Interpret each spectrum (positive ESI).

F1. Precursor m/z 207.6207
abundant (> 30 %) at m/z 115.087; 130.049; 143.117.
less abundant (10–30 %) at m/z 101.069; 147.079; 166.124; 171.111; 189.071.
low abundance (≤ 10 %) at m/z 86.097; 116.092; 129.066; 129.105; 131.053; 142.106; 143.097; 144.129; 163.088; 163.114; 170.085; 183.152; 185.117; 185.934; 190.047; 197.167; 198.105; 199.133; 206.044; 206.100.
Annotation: No annotation. It comes off at 1.7 min.

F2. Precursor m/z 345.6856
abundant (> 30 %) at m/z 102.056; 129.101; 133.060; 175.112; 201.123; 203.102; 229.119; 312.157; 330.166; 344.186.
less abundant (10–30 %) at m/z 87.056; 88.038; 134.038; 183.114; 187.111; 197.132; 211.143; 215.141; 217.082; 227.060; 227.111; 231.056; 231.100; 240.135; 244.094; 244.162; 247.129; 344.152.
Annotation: Fragments with one fitting formula: 102.056 C4H8NO2+, 88.038 C3H6NO2+, 87.056 C3H7N2O+. It comes off at 1.8 min.

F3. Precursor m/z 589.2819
abundant (> 30 %) at m/z 187.108 [C8H15N2O3+]; 403.184; 589.287 [C24H41N6O11+ precursor].
less abundant (10–30 %) at m/z 244.129 [C10H18N3O4+]; 286.105; 304.116; 357.179; 587.308.
low abundance (≤ 10 %) at m/z 169.098 [C8H13N2O2+]; 188.118 [C11H14N3+]; 201.122 [C9H17N2O3+]; 202.086 [C12H12NO2+]; 203.063; 215.143 [C15H19O+]; 217.117; 242.155 [C16H20NO+]; 245.114; 258.106; 259.097; 260.088; 285.121; 286.176 [C13H24N3O4+]; 375.178; 385.161; 386.176; 402.200; 404.195; 586.320.
Annotation: Ion formula probably C24H41N6O11+. Confidence 0.75. It comes off at 1.7 min.

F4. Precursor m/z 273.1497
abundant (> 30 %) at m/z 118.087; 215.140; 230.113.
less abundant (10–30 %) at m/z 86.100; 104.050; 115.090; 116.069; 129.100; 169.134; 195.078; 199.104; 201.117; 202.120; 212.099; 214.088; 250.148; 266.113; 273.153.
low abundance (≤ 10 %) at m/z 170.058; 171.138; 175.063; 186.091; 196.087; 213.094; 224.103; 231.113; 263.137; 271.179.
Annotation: Fragments with one fitting formula: 116.069 C5H10NO2+. It comes off at 1.7 min.

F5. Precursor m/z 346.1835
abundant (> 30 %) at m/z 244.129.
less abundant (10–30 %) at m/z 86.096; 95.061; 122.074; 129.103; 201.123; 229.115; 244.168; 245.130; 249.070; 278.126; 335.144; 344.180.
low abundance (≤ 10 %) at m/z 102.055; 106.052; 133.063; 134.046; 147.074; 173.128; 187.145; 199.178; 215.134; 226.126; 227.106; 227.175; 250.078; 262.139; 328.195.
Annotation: Fragments with one fitting formula: 102.055 C4H8NO2+, 95.061 C5H7N2+, 86.096 C5H12N+. It comes off at 1.7 min.

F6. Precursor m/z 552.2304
abundant (> 30 %) at m/z 203.103 [C8H15N2O4+].
less abundant (10–30 %) at m/z 136.077 [C8H10NO+]; 204.106; 552.230 [C24H34N5O10+ precursor].
low abundance (≤ 10 %) at m/z 187.072 [C7H11N2O4+]; 244.128 [C10H18N3O4+]; 350.131; 366.170; 447.187.
Annotation: [M+H]+ of C24H33N5O10; a weak lead is CC(NC(=O)C(N)CC(=O)O)C(=O)NC(Cc1ccc(O)cc1)C(=O)N1CCCC1C(=O)NC(CO)C(=O)O or something close to it. Likely class: Polypeptides. Confidence 0.52. It comes off at 1.6 min.
Possible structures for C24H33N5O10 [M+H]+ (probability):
0.52 CC(NC(=O)C(N)CC(=O)O)C(=O)NC(Cc1ccc(O)cc1)C(=O)N1CCCC1C(=O)NC(CO)C(=O)O
0.48 something else

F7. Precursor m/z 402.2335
abundant (> 30 %) at m/z 185.127; 187.107 [C8H15N2O3+]; 219.135 [C9H19N2O4+]; 270.182 [C13H24N3O3+]; 284.190; 402.236 [C17H32N5O6+ precursor].
less abundant (10–30 %) at m/z 86.097 [C5H12N+]; 116.071 [C5H10NO2+]; 129.104 [C6H13N2O+]; 133.061 [C4H9N2O3+]; 157.134 [C8H17N2O+]; 171.109; 187.141; 188.110; 201.129 [C14H17O+]; 203.101 [C8H15N2O4+]; 215.141; 217.121 [C14H17O2+]; 226.155 [C11H20N3O2+]; 229.152 [C11H21N2O3+]; 232.133 [C14H18NO2+]; 233.152; 244.133 [C15H18NO2+]; 246.140; 285.203; 286.134; 385.226; 400.221.
Annotation: C17H32N5O6+; most likely C17H31N5O6 as [M+H]+. No structure assigned. This scan alone may not settle the call. Confidence 0.75. It comes off at 1.8 min.

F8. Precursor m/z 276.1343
abundant (> 30 %) at m/z 259.108 [C14H15N2O3+ loss of NH3].
less abundant (10–30 %) at m/z 120.081 [C8H10N+]; 231.111 [C13H15N2O2+ loss of CH3NO]; 276.138.
low abundance (≤ 10 %) at m/z 110.071 [C5H8N3+]; 136.076 [C8H10NO+]; 186.094; 232.119; 260.111.
Annotation: [M+H]+ of C14H17N3O3; a weak lead is Cyclo(S-Phe-S-Gln), NC(=O)CCC1NC(=O)C(Cc2ccccc2)NC1=O or something close to it. Confidence 0.63. It comes off at 1.7 min.
Possible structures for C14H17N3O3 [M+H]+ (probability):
0.63 Cyclo(S-Phe-S-Gln), NC(=O)CCC1NC(=O)C(Cc2ccccc2)NC1=O
0.37 something else

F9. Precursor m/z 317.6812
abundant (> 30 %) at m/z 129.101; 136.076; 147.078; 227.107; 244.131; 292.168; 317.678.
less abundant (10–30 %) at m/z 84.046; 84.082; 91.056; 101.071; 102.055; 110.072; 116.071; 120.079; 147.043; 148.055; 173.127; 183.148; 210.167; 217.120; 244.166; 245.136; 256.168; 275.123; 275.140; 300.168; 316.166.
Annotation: Fragments with one fitting formula: 116.071 C5H10NO2+, 102.055 C4H8NO2+, 101.071 C4H9N2O+, 84.082 C5H10N+, 84.046 C4H6NO+. It comes off at 1.8 min.

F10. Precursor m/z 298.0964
abundant (> 30 %) at m/z 136.062 [C5H6N5+]; 298.097 [C11H16N5O3S+ precursor].
less abundant (10–30 %) at m/z 244.165.
low abundance (≤ 10 %) at m/z 86.098 [C5H12N+]; 166.086 [C9H12NO2+]; 199.181; 208.103; 227.177; 251.147; 296.135.
Annotation: C11H16N5O3S+; most likely C11H15N5O3S as [M+H]+. No structure assigned. Confidence 0.86. It comes off at 1.6 min.
Possible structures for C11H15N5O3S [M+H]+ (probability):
0.26 5'-methylthioadenosine, CSCC1OC(n2cnc3c(N)ncnc32)C(O)C1O
0.05 2-(6-aminopurin-9-yl)-5-(1-sulfanylethyl)oxolane-3,4-diol, CC(S)C1OC(n2cnc3c(N)ncnc32)C(O)C1O
0.05 CSC1C(O)C(CO)OC1n1cnc2c(N)ncnc21
0.04 CC1(n2cnc3c(N)ncnc32)OC(CO)C(O)C1S
0.60 something else

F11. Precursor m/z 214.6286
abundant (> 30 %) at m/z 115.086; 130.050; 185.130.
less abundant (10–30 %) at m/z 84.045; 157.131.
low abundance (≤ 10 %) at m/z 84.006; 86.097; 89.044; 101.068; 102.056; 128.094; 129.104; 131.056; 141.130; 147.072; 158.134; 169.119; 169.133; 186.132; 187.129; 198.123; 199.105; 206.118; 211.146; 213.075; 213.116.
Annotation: No annotation. It comes off at 1.6 min.

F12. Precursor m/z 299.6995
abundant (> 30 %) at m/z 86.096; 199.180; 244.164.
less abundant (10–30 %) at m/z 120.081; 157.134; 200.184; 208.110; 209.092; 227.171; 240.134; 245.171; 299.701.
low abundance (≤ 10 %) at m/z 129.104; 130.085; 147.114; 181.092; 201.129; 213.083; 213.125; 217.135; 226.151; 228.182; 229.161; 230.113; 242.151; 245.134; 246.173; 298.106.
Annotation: Fragments with one fitting formula: 86.096 C5H12N+. Often a marker: 86.096 (leucine or isoleucine immonium); isomers are possible. It comes off at 1.7 min.

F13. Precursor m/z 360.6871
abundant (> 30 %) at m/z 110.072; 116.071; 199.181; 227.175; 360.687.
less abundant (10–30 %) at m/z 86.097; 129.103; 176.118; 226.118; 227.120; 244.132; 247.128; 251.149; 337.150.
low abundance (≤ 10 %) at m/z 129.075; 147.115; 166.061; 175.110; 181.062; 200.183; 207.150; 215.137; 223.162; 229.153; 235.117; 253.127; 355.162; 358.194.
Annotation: Fragments with one fitting formula: 116.071 C5H10NO2+, 86.097 C5H12N+. It comes off at 1.8 min.

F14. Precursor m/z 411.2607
abundant (> 30 %) at m/z 213.122 [C10H17N2O3+]; 244.129 [C10H18N3O4+].
less abundant (10–30 %) at m/z 214.127.
low abundance (≤ 10 %) at m/z 147.076 [C5H11N2O3+]; 171.149 [C9H19N2O+]; 411.260 [C20H35N4O5+ precursor].
Annotation: [M+H]+ of C20H34N4O5; probably CC(C)C(N)C(=O)NC(C(=O)N1CCCC1C(=O)N1CCCC1C(=O)O)C(C)C or a near isomer. Confidence 0.74. It comes off at 1.7 min.
Possible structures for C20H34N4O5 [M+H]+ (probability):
0.74 CC(C)C(N)C(=O)NC(C(=O)N1CCCC1C(=O)N1CCCC1C(=O)O)C(C)C
0.26 something else

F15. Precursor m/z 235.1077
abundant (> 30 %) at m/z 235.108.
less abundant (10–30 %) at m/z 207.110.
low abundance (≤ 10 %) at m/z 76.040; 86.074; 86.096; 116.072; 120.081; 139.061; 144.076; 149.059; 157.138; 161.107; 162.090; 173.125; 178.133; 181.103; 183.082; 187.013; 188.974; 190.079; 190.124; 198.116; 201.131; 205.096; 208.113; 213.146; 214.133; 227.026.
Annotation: Ion formula probably C12H15N2O3+. This scan alone may not settle the call. It comes off at 1.5 min.

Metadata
Source: Staphylococcus epidermidis
Instrument: maXis
Medium: Tryptic Soy Broth
Material: bacterial culture supernatant extract
Setting: healthy human skin isolate
Extract: methanol
Study: Staphylococcus healthy skin isolates
